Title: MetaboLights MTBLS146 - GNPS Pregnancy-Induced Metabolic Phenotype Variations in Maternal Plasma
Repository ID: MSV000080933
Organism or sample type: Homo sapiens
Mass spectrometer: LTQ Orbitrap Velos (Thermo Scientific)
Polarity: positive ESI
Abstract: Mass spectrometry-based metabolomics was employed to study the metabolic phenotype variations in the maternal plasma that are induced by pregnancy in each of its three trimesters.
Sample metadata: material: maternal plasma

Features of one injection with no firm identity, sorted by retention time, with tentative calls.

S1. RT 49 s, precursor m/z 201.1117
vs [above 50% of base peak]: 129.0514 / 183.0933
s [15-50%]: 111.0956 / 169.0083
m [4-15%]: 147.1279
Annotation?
Best ion formula, uncertain: C10H17O4+. This scan alone may not settle the call. Some main peaks are unassigned, so the spectrum may be mixed.

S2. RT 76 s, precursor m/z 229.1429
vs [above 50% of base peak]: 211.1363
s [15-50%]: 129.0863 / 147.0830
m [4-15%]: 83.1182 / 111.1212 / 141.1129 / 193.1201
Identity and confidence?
Ion C12H21O4+, likely [M+H]+ of C12H20O4; structure open.

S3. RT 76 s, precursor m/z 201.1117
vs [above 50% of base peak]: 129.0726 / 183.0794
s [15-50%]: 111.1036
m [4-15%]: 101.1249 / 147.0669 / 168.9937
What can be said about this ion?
Best ion formula, uncertain: C10H17O4+. This scan alone may not settle the call. Some main peaks are unassigned, so the spectrum may be mixed.

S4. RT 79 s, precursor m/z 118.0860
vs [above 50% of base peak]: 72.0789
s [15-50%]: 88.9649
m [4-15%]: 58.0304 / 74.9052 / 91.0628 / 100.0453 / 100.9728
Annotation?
Best ion formula, uncertain: C5H12NO2+.

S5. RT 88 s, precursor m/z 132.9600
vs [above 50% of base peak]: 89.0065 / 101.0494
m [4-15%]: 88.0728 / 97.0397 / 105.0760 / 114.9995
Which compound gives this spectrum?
Likely inorganic or metal-containing ion. This scan alone may not settle the call. Confidence 0.78.

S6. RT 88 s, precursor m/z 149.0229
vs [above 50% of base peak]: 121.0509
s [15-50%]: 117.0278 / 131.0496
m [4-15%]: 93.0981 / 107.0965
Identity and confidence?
Best ion formula, uncertain: C8H5O3+. This scan alone may not settle the call. Some main peaks are unassigned, so the spectrum may be mixed.

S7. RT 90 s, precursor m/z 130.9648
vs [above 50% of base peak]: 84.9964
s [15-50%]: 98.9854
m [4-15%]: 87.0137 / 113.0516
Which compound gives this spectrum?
Likely inorganic or metal-containing ion. This scan alone may not settle the call. Confidence 0.76.

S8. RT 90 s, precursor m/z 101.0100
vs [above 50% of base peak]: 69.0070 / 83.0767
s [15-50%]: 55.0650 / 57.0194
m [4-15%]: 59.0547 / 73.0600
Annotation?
Likely inorganic or metal-containing ion. This scan alone may not settle the call. Confidence 0.78.

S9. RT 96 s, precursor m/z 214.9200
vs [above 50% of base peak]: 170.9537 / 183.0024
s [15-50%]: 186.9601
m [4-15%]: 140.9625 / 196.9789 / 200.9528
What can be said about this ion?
Likely inorganic or metal-containing ion. This scan alone may not settle the call. Confidence 0.78.

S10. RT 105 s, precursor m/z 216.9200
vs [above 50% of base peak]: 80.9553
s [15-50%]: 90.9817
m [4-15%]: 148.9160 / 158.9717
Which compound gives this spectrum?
Likely inorganic or metal-containing ion. This scan alone may not settle the call. Confidence 0.78.

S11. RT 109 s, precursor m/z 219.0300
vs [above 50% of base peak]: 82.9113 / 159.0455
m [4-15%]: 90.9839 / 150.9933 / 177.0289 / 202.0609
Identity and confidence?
Likely inorganic or metal-containing ion. This scan alone may not settle the call. Confidence 0.78.

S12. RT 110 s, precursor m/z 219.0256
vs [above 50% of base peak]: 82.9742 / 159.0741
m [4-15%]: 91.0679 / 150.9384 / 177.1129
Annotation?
Likely inorganic or metal-containing ion. This scan alone may not settle the call. Confidence 0.77.

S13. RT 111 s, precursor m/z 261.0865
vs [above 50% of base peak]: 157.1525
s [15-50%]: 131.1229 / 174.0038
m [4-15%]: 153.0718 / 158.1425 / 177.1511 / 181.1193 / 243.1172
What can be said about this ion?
Composition C8H18N2NaO4S+; not identified further. This scan alone may not settle the call. Some main peaks are unassigned, so the spectrum may be mixed.

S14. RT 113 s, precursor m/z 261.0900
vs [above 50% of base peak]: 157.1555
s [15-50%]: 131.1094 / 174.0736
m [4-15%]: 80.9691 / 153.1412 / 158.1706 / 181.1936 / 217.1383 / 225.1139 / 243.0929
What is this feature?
Composition C8H18N2NaO4S+; not identified further. This scan alone may not settle the call. Some main peaks are unassigned, so the spectrum may be mixed.

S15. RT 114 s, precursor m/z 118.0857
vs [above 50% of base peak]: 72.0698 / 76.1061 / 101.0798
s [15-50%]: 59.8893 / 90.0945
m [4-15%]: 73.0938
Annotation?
Best ion formula, uncertain: C5H12NO2+. Some main peaks are unassigned, so the spectrum may be mixed.

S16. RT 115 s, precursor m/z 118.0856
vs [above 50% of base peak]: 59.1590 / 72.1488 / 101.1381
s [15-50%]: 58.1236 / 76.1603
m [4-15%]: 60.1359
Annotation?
Best ion formula, uncertain: C5H12NO2+. This scan alone may not settle the call. Some main peaks are unassigned, so the spectrum may be mixed.

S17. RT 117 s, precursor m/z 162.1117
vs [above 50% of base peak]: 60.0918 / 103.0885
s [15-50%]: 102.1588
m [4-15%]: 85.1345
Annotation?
Composition C7H16NO3+; not identified further. This scan alone may not settle the call. Some main peaks are unassigned, so the spectrum may be mixed.

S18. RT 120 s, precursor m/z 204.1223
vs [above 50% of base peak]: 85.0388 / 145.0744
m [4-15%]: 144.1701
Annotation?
Composition C9H18NO4+; not identified further. This scan alone may not settle the call. Some main peaks are unassigned, so the spectrum may be mixed.

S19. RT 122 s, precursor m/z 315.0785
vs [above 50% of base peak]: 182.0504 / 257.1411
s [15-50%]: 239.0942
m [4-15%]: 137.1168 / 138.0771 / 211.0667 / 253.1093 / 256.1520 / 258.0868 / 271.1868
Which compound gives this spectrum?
Composition C10H16N2NaO8+; not identified further. This scan alone may not settle the call. Some main peaks are unassigned, so the spectrum may be mixed.
